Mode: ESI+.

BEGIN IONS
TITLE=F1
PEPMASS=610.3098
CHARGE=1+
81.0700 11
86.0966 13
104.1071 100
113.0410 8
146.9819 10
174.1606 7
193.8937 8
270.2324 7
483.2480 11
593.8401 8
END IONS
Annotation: By mass alone: 174.1606 C8H20N3O+, 104.1071 C5H14NO+, 86.0966 C5H12N+, 81.0700 C6H9+. Possible markers: 104.1071 (choline). RT 310 s.

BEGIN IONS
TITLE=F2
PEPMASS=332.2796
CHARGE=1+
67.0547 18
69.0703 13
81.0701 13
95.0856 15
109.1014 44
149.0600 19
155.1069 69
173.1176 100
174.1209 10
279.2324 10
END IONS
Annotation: C18H38NO4+; most likely C18H34O4 as [M+NH4]+. No structure assigned. RT 267 s.
Assigned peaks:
- 67.0547 C5H7+
- 69.0703 C5H9+
- 81.0701 C6H9+
- 95.0856 C7H11+
- 109.1014 C8H13+
- 155.1069 C9H15O2+
- 173.1176 C9H17O3+
- 279.2324 C18H31O2+

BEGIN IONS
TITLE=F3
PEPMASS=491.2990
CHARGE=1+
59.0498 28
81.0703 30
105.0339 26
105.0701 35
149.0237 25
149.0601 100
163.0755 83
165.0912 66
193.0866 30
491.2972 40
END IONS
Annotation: By mass alone: 105.0701 C8H9+, 81.0703 C6H9+, 59.0498 C3H7O+. Tentative formulas, best first: C26H44NaO7+, score 0.22; C28H43O7+, score 0.12. RT 283 s.

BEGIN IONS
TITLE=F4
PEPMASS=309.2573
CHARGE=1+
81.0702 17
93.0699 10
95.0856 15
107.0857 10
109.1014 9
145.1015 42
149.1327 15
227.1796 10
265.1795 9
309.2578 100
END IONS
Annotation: Ion formula probably C23H33+. May be an in-source fragment. RT 283 s.
Assigned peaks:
- 81.0702 C6H9+
- 93.0699 C7H9+
- 95.0856 C7H11+
- 107.0857 C8H11+
- 109.1014 C8H13+
- 145.1015 C11H13+
- 149.1327 C11H17+
- 227.1796 C17H23+
- 309.2578 C23H33+ (precursor)

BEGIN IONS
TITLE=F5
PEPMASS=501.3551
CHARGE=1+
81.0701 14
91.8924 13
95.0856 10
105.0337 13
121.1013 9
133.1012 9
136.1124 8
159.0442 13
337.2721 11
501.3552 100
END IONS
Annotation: Ion formula probably C29H50NaO5+. A better scan would help confirm this. RT 309 s.
Chance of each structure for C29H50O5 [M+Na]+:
- 31% 2-[2-(2-hexadecoxyethoxy)ethoxy]ethyl benzoate, CCCCCCCCCCCCCCCCOCCOCCOCCOC(=O)c1ccccc1
- 69% none of these
Assigned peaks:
- 81.0701 C6H9+
- 95.0856 C7H11+
- 105.0337 C7H5O+
- 121.1013 C9H13+
- 133.1012 C10H13+
- 159.0442 C10H7O2+
- 337.2721 C19H38NaO3+
- 501.3552 C29H50NaO5+ (precursor)

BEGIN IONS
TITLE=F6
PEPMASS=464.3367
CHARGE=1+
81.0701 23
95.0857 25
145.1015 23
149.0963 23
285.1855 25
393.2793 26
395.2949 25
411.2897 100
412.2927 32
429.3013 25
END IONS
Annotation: Ion formula probably C27H46NO5+. RT 289 s.
Assigned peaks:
- 81.0701 C6H9+
- 95.0857 C7H11+
- 145.1015 C11H13+
- 149.0963 C10H13O+
- 393.2793 C27H37O2+
- 411.2897 C27H39O3+
- 429.3013 C27H41O4+

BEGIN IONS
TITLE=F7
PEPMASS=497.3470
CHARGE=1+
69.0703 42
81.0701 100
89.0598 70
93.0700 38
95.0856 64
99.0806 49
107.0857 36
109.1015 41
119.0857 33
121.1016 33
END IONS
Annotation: Tentative formulas, best first: C28H49O7+, score 0.78. The first would be C28H48O7 as [M+H]+. Assuming C28H49O7+: peaks explained: 121.1016 C9H13+, 119.0857 C9H11+, 109.1015 C8H13+, 107.0857 C8H11+, 99.0806 C6H11O+, 95.0856 C7H11+, 93.0700 C7H9+, 81.0701 C6H9+, 69.0703 C5H9+. RT 278 s.

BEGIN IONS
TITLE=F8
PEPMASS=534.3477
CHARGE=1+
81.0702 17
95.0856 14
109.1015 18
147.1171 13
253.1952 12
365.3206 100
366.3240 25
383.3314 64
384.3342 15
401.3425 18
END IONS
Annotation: Ion formula probably C27H52NO7S+. A better scan would help confirm this. RT 267 s.

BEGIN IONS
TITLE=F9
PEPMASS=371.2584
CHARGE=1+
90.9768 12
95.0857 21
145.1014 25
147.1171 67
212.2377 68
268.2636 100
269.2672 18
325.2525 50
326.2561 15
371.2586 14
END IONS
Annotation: The ion is C24H35O3+. RT 288 s.
Chance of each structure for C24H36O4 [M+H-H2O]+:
- 42% 3,12-Diketocholanic acid, CC(CCC(=O)O)C1CCC2C3CCC4CC(=O)CCC4(C)C3CC(=O)C12C
- 58% none of these
Assigned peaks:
- 95.0857 C7H11+
- 145.1014 C11H13+
- 147.1171 C11H15+
- 325.2525 C23H33O+
- 371.2586 C24H35O3+ (precursor)

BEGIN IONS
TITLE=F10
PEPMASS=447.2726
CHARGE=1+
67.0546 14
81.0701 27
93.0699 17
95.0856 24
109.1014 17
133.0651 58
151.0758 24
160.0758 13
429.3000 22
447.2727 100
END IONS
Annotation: By mass alone: 151.0758 C9H11O2+, 109.1014 C8H13+, 95.0856 C7H11+, 93.0699 C7H9+, 81.0701 C6H9+, 67.0546 C5H7+. Tentative formulas, best first: C26H39O6+, score 0.13. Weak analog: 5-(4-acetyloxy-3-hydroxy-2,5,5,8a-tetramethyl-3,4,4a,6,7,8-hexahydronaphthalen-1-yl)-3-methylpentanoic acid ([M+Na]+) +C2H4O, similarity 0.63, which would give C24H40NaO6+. RT 274 s.

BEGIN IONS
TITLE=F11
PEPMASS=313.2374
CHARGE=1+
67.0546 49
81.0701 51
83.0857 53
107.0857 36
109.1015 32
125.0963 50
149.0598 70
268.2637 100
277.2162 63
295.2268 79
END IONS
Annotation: C18H33O4+; most likely C18H32O4 as [M+H]+. No structure assigned. RT 294 s.
Assigned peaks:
- 67.0546 C5H7+
- 81.0701 C6H9+
- 83.0857 C6H11+
- 107.0857 C8H11+
- 109.1015 C8H13+
- 125.0963 C8H13O+
- 149.0598 C9H9O2+
- 277.2162 C18H29O2+
- 295.2268 C18H31O3+

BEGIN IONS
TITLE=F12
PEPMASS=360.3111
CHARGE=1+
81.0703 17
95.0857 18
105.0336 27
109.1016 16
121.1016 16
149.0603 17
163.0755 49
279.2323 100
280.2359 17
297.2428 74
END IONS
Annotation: C20H42NO4+; most likely C20H38O4 as [M+NH4]+. No structure assigned. RT 289 s.
Assigned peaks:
- 81.0703 C6H9+
- 95.0857 C7H11+
- 105.0336 C7H5O+
- 109.1016 C8H13+
- 121.1016 C9H13+
- 279.2323 C18H31O2+
- 297.2428 C18H33O3+

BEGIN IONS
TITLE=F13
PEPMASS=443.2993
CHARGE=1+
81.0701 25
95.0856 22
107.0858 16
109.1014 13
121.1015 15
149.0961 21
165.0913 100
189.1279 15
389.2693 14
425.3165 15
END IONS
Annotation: By mass alone: 149.0961 C10H13O+, 121.1015 C9H13+, 109.1014 C8H13+, 107.0858 C8H11+, 95.0856 C7H11+, 81.0701 C6H9+. Tentative formulas, best first: C24H43O7+, score 0.22. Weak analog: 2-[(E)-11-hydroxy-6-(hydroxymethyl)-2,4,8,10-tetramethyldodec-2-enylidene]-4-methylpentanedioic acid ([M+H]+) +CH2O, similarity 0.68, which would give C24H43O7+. RT 285 s.

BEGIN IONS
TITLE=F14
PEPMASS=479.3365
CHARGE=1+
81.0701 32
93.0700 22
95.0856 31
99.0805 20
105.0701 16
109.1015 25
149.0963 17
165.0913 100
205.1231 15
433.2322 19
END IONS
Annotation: C28H47O6+; most likely C28H46O6 as [M+H]+. No structure assigned. RT 289 s.
Assigned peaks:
- 81.0701 C6H9+
- 93.0700 C7H9+
- 95.0856 C7H11+
- 99.0805 C6H11O+
- 105.0701 C8H9+
- 109.1015 C8H13+
- 149.0963 C10H13O+
- 165.0913 C10H13O2+
- 205.1231 C13H17O2+

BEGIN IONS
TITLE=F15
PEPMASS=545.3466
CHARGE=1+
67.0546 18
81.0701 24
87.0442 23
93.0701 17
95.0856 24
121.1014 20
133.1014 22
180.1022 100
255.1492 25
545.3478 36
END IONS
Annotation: By mass alone: 133.1014 C10H13+, 121.1014 C9H13+, 95.0856 C7H11+, 93.0701 C7H9+, 87.0442 C4H7O2+, 81.0701 C6H9+, 67.0546 C5H7+. RT 266 s.

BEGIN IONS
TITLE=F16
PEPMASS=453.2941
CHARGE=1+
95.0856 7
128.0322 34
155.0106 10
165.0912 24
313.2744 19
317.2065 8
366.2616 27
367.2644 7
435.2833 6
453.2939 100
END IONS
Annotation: C22H42N2NaO6+; most likely C22H42N2O6 as [M+Na]+. No structure assigned. A better scan would help confirm this. RT 324 s.
Chance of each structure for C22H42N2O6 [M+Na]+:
- 4% N-3-hydroxy-13-methyl-hexadecanoyl glycyl-serine, CC(C)CCCCCCCCCCCC(O)CC(=O)NCC(=O)NC(CO)C(=O)O
- 3% CCCCCCCCCCCCCCCC(=O)NC(CO)C(=O)NC(CO)C(=O)O (in silico)
- 3% CCCC(C)CCCCCCCCCC(O)CC(=O)NCC(=O)NC(CO)C(=O)O
- 90% none of these
Assigned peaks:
- 95.0856 C7H11+
- 128.0322 C3H7NNaO3+
- 165.0912 C10H13O2+
- 313.2744 C19H37O3+
- 366.2616 C19H37NNaO4+
- 435.2833 C22H40N2NaO5+
- 453.2939 C22H42N2NaO6+ (precursor)

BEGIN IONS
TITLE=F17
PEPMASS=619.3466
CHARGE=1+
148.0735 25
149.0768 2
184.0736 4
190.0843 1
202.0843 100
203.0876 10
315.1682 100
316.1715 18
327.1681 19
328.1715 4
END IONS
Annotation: Likely Stercobilinogen, CCC1C(=O)NC(Cc2[nH]c(Cc3[nH]c(CC4NC(=O)C(C)C4CC)c(C)c3CCC(=O)O)c(CCC(=O)O)c2C)C1C (C33H48N4O6, [M+Na]+). RT 270 s.
Chance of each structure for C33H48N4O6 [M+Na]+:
- 77% Stercobilinogen, CCC1C(=O)NC(Cc2[nH]c(Cc3[nH]c(CC4NC(=O)C(C)C4CC)c(C)c3CCC(=O)O)c(CCC(=O)O)c2C)C1C
- 23% none of these
Assigned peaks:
- 148.0735 C7H11NNaO+
- 202.0843 C10H13NNaO2+

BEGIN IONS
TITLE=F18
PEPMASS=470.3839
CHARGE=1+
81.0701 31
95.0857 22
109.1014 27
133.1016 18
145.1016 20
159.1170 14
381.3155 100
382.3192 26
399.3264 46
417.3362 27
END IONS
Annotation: [M+NH4]+ of C27H48O5; probably 5beta-cholestane-3alpha,7alpha,12alpha,24,26-pentol, CC(CO)C(O)CCC(C)C1CCC2C3C(O)CC4CC(O)CCC4(C)C3CC(O)C12C or a near isomer. Likely class: Steroids and steroid derivatives. RT 262 s.
Chance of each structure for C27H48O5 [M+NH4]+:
- 16% 5beta-Bufol, CC(CCCC(C)(O)CO)C1CCC2C3C(O)CC4CC(O)CCC4(C)C3CC(O)C12C
- 10% 5alpha-cholestan-3beta,6alpha,8beta,15alpha,24S-triol, CC(C)C(O)CCC(C)C1CC(O)C2C1(C)CCC1C3(C)CCC(O)CC3C(O)CC12O
- 8% 5b-Cholestane-3a,7a,12a,24,25-pentol, CC(CCC(O)C(C)(C)O)C1CCC2C3C(O)CC4CC(O)CCC4(C)C3CC(O)C12C
- 3% CC(CO)CCCC(C)C1CCC2C3CC(O)C4(O)CC(O)CCC4(C)C3C(O)CC12C
- 3% 5beta-cholestane-3alpha,7alpha,12alpha,24,26-pentol, CC(CO)C(O)CCC(C)C1CCC2C3C(O)CC4CC(O)CCC4(C)C3CC(O)C12C
- 60% none of these
Assigned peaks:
- 81.0701 C6H9+
- 95.0857 C7H11+
- 109.1014 C8H13+
- 133.1016 C10H13+
- 145.1016 C11H13+
- 159.1170 C12H15+
- 381.3155 C27H41O+
- 399.3264 C27H43O2+
- 417.3362 C27H45O3+

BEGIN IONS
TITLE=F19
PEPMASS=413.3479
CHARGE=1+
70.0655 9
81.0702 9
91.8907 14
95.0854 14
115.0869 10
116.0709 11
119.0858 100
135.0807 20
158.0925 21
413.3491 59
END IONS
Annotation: [M+H]+ of C22H44N4O3; a weak lead is C16:0 N-Acyl Arginine, CCCCCCCCCCCCCCCC(=O)NC(CCCN=C(N)N)C(=O)O or something close to it. A better scan would help confirm this. RT 309 s.
Chance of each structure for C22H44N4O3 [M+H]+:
- 13% C16:0 N-Acyl Arginine, CCCCCCCCCCCCCCCC(=O)NC(CCCN=C(N)N)C(=O)O
- 87% none of these
Assigned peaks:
- 70.0655 C4H8N+
- 81.0702 C6H9+
- 95.0854 C7H11+
- 115.0869 C5H11N2O+
- 116.0709 C5H10NO2+
- 119.0858 C9H11+
- 135.0807 C9H11O+
- 158.0925 C6H12N3O2+
- 413.3491 C22H45N4O3+ (precursor)

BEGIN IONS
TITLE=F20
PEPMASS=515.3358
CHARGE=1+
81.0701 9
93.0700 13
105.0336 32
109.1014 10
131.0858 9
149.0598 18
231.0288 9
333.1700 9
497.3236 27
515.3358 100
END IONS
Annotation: C29H48NaO6+; most likely C29H48O6 as [M+Na]+. No structure assigned. A better scan would help confirm this. RT 324 s.
Assigned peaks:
- 81.0701 C6H9+
- 93.0700 C7H9+
- 105.0336 C7H5O+
- 109.1014 C8H13+
- 131.0858 C10H11+
- 149.0598 C9H9O2+
- 333.1700 C19H25O5+
- 497.3236 C29H46NaO5+
- 515.3358 C29H48NaO6+ (precursor)

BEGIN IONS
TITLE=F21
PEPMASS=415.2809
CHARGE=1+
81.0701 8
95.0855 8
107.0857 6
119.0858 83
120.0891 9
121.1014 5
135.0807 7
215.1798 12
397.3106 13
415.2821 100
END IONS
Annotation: Ion formula probably C24H40NaO4+. RT 299 s.
Chance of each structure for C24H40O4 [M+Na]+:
- 10% Deoxycholic acid, CC(CCC(=O)O)C1CCC2C3CCC4CC(O)CCC4(C)C3CC(O)C12C
- 10% ChenoDeoxyCholic acid, CC(CCC(=O)O)C1CCC2C3C(O)CC4CC(O)CCC4(C)C3CCC12C
- 5% Hyodeoxycholic acid, CC(CCC(=O)O)C1CCC2C3CC(O)C4CC(O)CCC4(C)C3CCC12C
- 4% CC(CCC(=O)O)C1CCC2C3CCC4CC(O)CCC4(C)C3C(O)CC12C
- 3% Isodeoxycholic acid, CC(CCC(=O)O)C1CCC2C3C(O)CC4CCCCC4(C)C3CC(O)C12C
- 68% none of these
Assigned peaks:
- 81.0701 C6H9+
- 95.0855 C7H11+
- 107.0857 C8H11+
- 119.0858 C9H11+
- 121.1014 C9H13+
- 135.0807 C9H11O+
- 215.1798 C16H23+
- 415.2821 C24H40NaO4+ (precursor)

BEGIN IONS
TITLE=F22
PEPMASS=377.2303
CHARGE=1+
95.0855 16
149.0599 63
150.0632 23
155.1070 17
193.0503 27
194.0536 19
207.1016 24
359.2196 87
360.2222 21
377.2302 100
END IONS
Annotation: C20H34NaO5+; most likely C20H34O5 as [M+Na]+. No structure assigned. RT 261 s.
Chance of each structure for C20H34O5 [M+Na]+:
- 10% dinoprost, CCCCCC(O)C=CC1C(O)CC(O)C1CC=CCCCC(=O)O
- 5% PGD1, CCCCCC(O)C=CC1C(=O)CC(O)C1CCCCCCC(=O)O
- 85% none of these
Assigned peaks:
- 95.0855 C7H11+
- 149.0599 C9H9O2+
- 155.1070 C9H15O2+
- 207.1016 C12H15O3+
- 359.2196 C20H32NaO4+
- 377.2302 C20H34NaO5+ (precursor)

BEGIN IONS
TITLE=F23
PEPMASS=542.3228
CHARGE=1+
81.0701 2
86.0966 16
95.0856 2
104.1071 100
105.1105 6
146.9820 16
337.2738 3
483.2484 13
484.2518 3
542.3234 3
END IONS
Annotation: C26H50NNaO7P+; most likely C26H50NO7P as [M+Na]+. No structure assigned. RT 309 s.
Assigned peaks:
- 86.0966 C5H12N+
- 104.1071 C5H14NO+
- 146.9820 C2H5NaO4P+
- 483.2484 C23H41NaO7P+
- 542.3234 C26H50NNaO7P+ (precursor)

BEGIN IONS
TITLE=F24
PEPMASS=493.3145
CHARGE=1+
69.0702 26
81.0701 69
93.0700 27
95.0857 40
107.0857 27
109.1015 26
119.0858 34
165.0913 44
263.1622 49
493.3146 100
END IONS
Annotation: By mass alone: 119.0858 C9H11+, 109.1015 C8H13+, 107.0857 C8H11+, 95.0857 C7H11+, 93.0700 C7H9+, 81.0701 C6H9+, 69.0702 C5H9+. Tentative formulas, best first: C26H46NaO7+, score 0.26. RT 274 s.

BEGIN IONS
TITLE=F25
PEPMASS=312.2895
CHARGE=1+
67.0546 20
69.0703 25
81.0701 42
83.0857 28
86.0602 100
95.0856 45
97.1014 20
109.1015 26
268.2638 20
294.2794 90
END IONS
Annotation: A weak lead: SPB 19:2;O2, C19H37NO2, [M+H]+. RT 297 s.
Assigned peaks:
- 67.0546 C5H7+
- 69.0703 C5H9+
- 81.0701 C6H9+
- 83.0857 C6H11+
- 86.0602 C4H8NO+
- 95.0856 C7H11+
- 97.1014 C7H13+
- 109.1015 C8H13+
- 268.2638 C17H34NO+
- 294.2794 C19H36NO+

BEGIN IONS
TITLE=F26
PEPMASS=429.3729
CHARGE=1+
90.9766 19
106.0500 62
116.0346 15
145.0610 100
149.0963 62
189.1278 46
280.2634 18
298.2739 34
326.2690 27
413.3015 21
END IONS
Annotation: The ion is C29H49O2+. A better scan would help confirm this. Much of the strong signal is not assigned to this ion. RT 321 s.

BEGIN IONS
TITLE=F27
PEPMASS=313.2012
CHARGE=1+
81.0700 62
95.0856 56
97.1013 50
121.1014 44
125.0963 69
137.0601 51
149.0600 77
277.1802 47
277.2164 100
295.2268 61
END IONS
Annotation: Ion formula probably C17H29O5+. RT 265 s.
Assigned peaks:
- 81.0700 C6H9+
- 95.0856 C7H11+
- 97.1013 C7H13+
- 121.1014 C9H13+
- 125.0963 C8H13O+
- 137.0601 C8H9O2+
- 149.0600 C9H9O2+
- 277.1802 C17H25O3+

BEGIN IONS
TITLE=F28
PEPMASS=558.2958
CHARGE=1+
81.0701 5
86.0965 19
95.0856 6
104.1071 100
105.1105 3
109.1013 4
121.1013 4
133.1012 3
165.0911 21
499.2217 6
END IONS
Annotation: A weak lead: LPC 18:2, C26H50NO7P, [M+K]+. This ion alone may not settle the call. RT 310 s.
Assigned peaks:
- 81.0701 C6H9+
- 86.0965 C5H12N+
- 95.0856 C7H11+
- 104.1071 C5H14NO+
- 109.1013 C8H13+
- 165.0911 C10H13O2+
- 499.2217 C23H41KO7P+

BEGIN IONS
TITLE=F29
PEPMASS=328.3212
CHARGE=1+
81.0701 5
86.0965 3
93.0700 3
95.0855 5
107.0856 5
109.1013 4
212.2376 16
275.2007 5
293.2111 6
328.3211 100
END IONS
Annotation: Ion formula probably C20H42NO2+. RT 270 s.
Assigned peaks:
- 81.0701 C6H9+
- 86.0965 C5H12N+
- 93.0700 C7H9+
- 95.0855 C7H11+
- 107.0856 C8H11+
- 109.1013 C8H13+
- 212.2376 C14H30N+
- 328.3211 C20H42NO2+ (precursor)

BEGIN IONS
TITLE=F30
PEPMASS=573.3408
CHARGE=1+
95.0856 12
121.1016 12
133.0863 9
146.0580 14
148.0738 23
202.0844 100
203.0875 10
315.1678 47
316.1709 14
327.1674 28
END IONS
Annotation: By mass alone: 133.0863 C6H13O3+, 121.1016 C9H13+, 95.0856 C7H11+. RT 300 s.

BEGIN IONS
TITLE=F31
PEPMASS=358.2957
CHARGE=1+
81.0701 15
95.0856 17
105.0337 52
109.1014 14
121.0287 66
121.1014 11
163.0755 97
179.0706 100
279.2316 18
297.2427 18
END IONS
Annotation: Ion formula probably C20H40NO4+. A better scan would help confirm this. RT 293 s.
Assigned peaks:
- 81.0701 C6H9+
- 95.0856 C7H11+
- 105.0337 C7H5O+
- 109.1014 C8H13+
- 121.0287 C7H5O2+
- 121.1014 C9H13+
- 163.0755 C10H11O2+
- 279.2316 C18H31O2+
- 297.2427 C18H33O3+

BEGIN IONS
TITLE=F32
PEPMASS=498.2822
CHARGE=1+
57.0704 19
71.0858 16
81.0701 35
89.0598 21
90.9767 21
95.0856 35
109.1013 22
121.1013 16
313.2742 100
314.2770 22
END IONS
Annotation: Ion formula probably C22H45NO9P+. RT 310 s.
Assigned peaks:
- 57.0704 C4H9+
- 71.0858 C5H11+
- 81.0701 C6H9+
- 89.0598 C4H9O2+
- 95.0856 C7H11+
- 109.1013 C8H13+
- 121.1013 C9H13+
- 313.2742 C19H37O3+

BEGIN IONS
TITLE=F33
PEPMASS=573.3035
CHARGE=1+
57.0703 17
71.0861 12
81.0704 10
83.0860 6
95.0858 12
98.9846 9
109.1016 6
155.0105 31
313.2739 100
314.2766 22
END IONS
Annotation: Likely the lipid LPI 16:0 (C25H49O12P, [M+H]+). RT 314 s.
Assigned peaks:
- 57.0703 C4H9+
- 71.0861 C5H11+
- 81.0704 C6H9+
- 83.0860 C6H11+
- 95.0858 C7H11+
- 98.9846 H4O4P+
- 109.1016 C8H13+
- 155.0105 C3H8O5P+
- 313.2739 C19H37O3+

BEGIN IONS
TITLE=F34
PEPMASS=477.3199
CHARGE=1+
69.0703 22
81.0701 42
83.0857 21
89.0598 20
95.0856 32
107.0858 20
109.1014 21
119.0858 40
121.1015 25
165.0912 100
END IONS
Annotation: By mass alone: 121.1015 C9H13+, 119.0858 C9H11+, 109.1014 C8H13+, 107.0858 C8H11+, 95.0856 C7H11+, 89.0598 C4H9O2+, 83.0857 C6H11+, 81.0701 C6H9+, 69.0703 C5H9+. Possible markers: 89.0598 (polyethylene glycol unit). Tentative formulas, best first: C28H45O6+, score 0.40. RT 290 s.

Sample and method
Source: Homo sapiens
Instrument: Q Exactive
Study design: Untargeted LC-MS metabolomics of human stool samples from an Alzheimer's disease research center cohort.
Material: stool
Project: U19 Stanford ADRC Samples
